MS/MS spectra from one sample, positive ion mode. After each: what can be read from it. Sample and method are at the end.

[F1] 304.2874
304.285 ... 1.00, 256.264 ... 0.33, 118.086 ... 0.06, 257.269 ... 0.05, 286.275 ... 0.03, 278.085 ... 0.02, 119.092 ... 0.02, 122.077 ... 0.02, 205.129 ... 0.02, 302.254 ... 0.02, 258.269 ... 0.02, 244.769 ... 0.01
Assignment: [M+H]+ of C17H37NO3; a weak lead is N,N-bis(2-hydroxyethyl)tridecan-1-amine oxide, CCCCCCCCCCCCC[N+]([O-])(CCO)CCO or something close to it. Class: Organonitrogen compounds. Confidence 0.68. RT = 4.8 min.
Peak formulas, by exact mass: 304.285: C17H38NO3+ (precursor) | 286.275: C17H36NO2+ (H2O lost) | 256.264: C16H34NO+ (CH4O2 lost) | 118.086: C5H12NO2+ (C12H26O lost)
Possible structures for C17H37NO3 [M+H]+ (probability): N,N-bis(2-hydroxyethyl)tridecan-1-amine oxide, CCCCCCCCCCCCC[N+]([O-])(CCO)CCO, p=0.68 | other, p=0.32

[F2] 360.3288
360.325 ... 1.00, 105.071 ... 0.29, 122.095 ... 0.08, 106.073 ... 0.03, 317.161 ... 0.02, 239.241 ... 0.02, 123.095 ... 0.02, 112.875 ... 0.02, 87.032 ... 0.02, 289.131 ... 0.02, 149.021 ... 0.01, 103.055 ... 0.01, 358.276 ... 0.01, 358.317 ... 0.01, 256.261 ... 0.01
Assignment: Likely C16 0 N-Acyl 2-phenylethylamine, CCCCCCCCCCCCCCCC(=O)NCCc1ccccc1 or a close isomer (C24H41NO, [M+H]+). Class: Fatty Acyls. Confidence 0.78. RT = 10.9 min.
Peak formulas, by exact mass: 360.325: C24H42NO+ (precursor) | 122.095: C8H12N+ | 105.071: C8H9+ | 103.055: C8H7+
Possible structures for C24H41NO [M+H]+ (probability): C16 0 N-Acyl 2-phenylethylamine, CCCCCCCCCCCCCCCC(=O)NCCc1ccccc1, p=0.78 | other, p=0.22

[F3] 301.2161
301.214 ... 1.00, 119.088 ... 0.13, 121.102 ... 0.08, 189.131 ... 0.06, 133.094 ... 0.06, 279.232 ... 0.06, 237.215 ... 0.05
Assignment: Tentative composition C18H30NaO2+. This ion alone may not settle the call. RT = 8.9 min

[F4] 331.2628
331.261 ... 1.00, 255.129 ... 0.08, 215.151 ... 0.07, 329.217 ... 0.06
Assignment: Ion formula C20H36NaO2+; adduct and structure open. This ion alone may not settle the call. RT = 11.5 min

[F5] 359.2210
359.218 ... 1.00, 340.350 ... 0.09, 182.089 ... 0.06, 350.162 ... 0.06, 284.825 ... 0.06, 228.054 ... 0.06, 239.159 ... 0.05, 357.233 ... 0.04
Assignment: Tentative composition C20H32NaO4+. This ion alone may not settle the call. RT = 8.1 min

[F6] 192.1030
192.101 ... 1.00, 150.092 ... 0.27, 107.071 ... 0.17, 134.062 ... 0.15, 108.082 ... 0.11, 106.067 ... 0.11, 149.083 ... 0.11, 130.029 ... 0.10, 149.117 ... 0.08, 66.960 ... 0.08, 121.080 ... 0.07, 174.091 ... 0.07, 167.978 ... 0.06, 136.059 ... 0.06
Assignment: Tentative composition C11H14NO2+. A better scan would help confirm this. Confidence 0.84. RT = 2.9 min.
Peak formulas, by exact mass: 192.101: C11H14NO2+ (precursor) | 174.091: C11H12NO+ (H2O lost) | 150.092: C9H12NO+ (C2H2O lost) | 134.062: C8H8NO+ (C3H6O lost) | 108.082: C7H10N+ (C4H4O2 lost) | 106.067: C7H8N+ (C4H6O2 lost)

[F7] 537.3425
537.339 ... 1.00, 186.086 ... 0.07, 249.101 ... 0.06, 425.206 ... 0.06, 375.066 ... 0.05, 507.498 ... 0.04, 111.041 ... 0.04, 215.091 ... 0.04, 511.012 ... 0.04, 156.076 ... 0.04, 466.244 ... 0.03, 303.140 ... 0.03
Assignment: Tentative composition C28H50NaO8+. A better scan would help confirm this. RT = 6.7 min

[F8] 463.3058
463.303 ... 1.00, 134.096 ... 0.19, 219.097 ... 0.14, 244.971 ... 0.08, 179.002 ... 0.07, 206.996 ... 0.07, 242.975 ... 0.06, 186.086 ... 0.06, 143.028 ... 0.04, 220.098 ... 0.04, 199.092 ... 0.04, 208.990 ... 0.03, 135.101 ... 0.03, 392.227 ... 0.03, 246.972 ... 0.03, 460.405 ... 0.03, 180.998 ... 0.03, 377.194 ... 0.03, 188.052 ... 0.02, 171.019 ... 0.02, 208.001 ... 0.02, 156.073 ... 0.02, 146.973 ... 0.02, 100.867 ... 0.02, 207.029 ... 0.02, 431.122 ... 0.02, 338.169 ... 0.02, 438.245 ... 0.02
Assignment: Tentative composition C27H43O6+. A better scan would help confirm this. RT = 7.8 min

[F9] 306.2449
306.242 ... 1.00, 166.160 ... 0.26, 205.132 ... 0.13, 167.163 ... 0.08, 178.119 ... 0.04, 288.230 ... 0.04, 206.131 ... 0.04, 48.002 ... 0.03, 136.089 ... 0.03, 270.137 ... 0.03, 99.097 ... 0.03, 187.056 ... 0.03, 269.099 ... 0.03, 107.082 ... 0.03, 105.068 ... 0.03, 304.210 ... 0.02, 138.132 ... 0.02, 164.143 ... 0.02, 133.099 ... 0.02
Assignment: Tentative composition C19H32NO2+. RT = 3.7 min

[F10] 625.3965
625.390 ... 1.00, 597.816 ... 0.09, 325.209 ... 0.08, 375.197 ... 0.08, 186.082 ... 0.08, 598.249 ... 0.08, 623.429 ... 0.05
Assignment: Tentative composition C32H58NaO10+. This ion alone may not settle the call. RT = 6.7 min

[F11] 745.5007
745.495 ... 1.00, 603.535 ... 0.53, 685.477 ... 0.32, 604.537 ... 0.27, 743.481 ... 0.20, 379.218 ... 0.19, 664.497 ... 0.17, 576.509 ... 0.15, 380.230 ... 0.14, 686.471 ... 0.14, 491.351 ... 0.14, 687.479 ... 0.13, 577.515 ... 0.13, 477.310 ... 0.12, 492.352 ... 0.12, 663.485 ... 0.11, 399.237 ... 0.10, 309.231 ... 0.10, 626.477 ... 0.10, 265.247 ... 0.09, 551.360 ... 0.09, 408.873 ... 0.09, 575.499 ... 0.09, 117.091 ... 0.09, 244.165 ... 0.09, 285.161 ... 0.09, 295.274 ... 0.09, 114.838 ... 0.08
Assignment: Tentative composition C38H75NaO10P+. The call may need more than this one scan. Confidence 0.62. RT = 11.2 min.
Peak formulas, by exact mass: 745.495: C38H75NaO10P+ (precursor) | 685.477: C36H71NaO8P+ (C2H4O2 lost) | 603.535: C37H72NaO4+ (CH3O6P lost) | 265.247: C16H34NaO+ | 117.091: C6H13O2+

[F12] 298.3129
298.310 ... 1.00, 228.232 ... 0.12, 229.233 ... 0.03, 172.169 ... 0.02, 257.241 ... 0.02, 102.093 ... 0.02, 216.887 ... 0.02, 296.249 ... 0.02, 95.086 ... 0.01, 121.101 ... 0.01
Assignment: C19H40NO+; most likely C19H39NO as [M+H]+. No structure assigned. Class: Fatty Acyls. Confidence 0.94. RT = 9.7 min.
Peak formulas, by exact mass: 298.310: C19H40NO+ (precursor) | 228.232: C14H30NO+ (C5H10 lost) | 172.169: C10H22NO+ (C9H18 lost) | 121.101: C9H13+ (C10H27NO lost) | 102.093: C5H12NO+ (C14H28 lost) | 95.086: C7H11+
Possible structures for C19H39NO [M+H]+ (probability): amylamine-C14:0, CCCCCCCCCCCCCC(=O)NCCCCC, p=0.18 | CCCCCCCCCCCCCC(=O)NCC(C)CC (in silico), p=0.10 | 3-methylbutan-1-amine tetradecanoyl chloride, CCCCCCCCCCCCCC(=O)NCCC(C)C, p=0.04 | other, p=0.68

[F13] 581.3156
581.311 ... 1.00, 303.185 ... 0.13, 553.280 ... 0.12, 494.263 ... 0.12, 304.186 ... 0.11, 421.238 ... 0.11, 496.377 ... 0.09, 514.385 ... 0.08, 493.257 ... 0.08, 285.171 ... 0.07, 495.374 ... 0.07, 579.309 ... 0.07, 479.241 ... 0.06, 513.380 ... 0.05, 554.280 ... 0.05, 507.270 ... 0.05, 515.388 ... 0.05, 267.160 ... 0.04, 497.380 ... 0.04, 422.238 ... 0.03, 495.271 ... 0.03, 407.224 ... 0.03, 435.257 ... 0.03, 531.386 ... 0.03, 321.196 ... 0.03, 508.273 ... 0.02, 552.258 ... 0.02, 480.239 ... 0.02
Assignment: C35H41N4O4+; most likely C35H40N4O4 as [M+H]+. No structure assigned. A better scan would help confirm this. Confidence 0.75. RT = 8.7 min.
Peak formulas, by exact mass: 581.311: C35H41N4O4+ (precursor) | 553.280: C33H37N4O4+ (C2H4 lost) | 495.271: C31H35N4O2+ (C4H6O2 lost) | 493.257: C31H33N4O2+ (C4H8O2 lost) | 480.239: C34H30N3+ (CH11NO4 lost) | 479.241: C30H31N4O2+ (C5H10O2 lost) | 435.257: C29H31N4+ (C6H10O4 lost) | 321.196: C21H25N2O+ | 285.171: C16H21N4O+

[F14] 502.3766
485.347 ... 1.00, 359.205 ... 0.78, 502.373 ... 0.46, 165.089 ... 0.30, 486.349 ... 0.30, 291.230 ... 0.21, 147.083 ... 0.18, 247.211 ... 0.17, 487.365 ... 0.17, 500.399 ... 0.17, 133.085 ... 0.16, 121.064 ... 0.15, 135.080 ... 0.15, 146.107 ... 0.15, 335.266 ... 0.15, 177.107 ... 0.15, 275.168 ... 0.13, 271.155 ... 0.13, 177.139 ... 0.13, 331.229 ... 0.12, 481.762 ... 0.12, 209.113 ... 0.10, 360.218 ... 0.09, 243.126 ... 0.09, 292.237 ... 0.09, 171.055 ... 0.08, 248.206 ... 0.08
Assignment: C27H52NO7+; most likely C27H48O7 as [M+NH4]+. No structure assigned. A better scan would help confirm this. Confidence 0.79. RT = 7.8 min.
Peak formulas, by exact mass: 502.373: C27H52NO7+ (precursor) | 485.347: C27H49O7+ (NH3 lost) | 359.205: C18H31O7+ (C9H21N lost) | 271.155: C14H23O5+ | 135.080: C9H11O+ | 121.064: C8H9O+
Possible structures for C27H48O7 [M+NH4]+ (probability): CCCCCCC(C)(C)c1ccc(OCCOCCOCCOCCOCCOCCO)cc1, p=0.36 | other, p=0.64

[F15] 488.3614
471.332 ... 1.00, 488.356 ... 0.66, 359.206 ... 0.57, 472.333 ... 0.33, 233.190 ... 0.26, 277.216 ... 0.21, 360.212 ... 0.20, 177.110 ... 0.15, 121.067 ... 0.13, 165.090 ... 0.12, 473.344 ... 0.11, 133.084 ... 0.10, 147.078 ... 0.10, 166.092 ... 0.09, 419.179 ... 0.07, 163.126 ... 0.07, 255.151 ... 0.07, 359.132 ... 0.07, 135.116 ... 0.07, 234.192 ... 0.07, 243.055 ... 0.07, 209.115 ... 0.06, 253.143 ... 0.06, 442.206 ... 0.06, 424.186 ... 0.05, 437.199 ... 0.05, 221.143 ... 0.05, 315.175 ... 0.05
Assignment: Likely CC(C)(C)CC(C)(C)c1ccc(OCCOCCOCCOCCOCCOCCO)cc1 (C26H46O7, [M+NH4]+). Class: Benzene and substituted derivatives. Confidence 0.74. RT = 6.9 min.
Peak formulas, by exact mass: 488.356: C26H50NO7+ (precursor) | 471.332: C26H47O7+ (NH3 lost) | 359.206: C18H31O7+ from *c1ccc(OCCOCCOCCOCCOCCOCCO)cc1 | 253.143: C14H21O4+ | 233.190: C16H25O+ from *CCOc1ccc(C(C)(C)CC(C)(C)C)cc1 | 209.115: C12H17O3+ | 165.090: C10H13O2+ | 135.116: C10H15+
Possible structures for C26H46O7 [M+NH4]+ (probability): CC(C)(C)CC(C)(C)c1ccc(OCCOCCOCCOCCOCCOCCO)cc1, p=0.74 | other, p=0.26

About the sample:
Sample origin: Cyanobacteria
MS platform: maXis
Preparation in this study: Crude extracts of field-collected cyanobacteria analysed by LC-MS/MS on a Bruker maXis instrument.
Study design: A crude extract library of field-collected marine cyanobacteria from Panama and the Red Sea, profiled by LC-MS/MS for natural product discovery. Each run is a different field collection, with no designed comparison between groups.
Method: maXis LC-MS/MS
Material: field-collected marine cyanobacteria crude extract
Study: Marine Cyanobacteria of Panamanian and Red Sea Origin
